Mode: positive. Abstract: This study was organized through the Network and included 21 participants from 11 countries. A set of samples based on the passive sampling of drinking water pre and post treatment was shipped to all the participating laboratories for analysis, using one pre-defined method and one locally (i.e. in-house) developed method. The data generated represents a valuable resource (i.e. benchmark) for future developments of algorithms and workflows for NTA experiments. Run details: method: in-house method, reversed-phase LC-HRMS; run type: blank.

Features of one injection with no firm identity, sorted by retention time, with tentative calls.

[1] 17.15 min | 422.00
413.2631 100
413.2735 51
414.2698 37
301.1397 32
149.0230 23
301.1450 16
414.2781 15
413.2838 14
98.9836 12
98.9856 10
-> Low-mass fragments fit 149.0230 C8H5O3+. Possible markers: 149.0230 (phthalate).

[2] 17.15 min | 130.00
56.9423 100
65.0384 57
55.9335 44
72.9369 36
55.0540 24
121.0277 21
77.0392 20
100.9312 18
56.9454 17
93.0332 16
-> No confident match or formula.

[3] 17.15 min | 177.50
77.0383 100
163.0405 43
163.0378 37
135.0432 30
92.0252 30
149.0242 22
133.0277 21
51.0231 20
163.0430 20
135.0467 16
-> Unassigned.
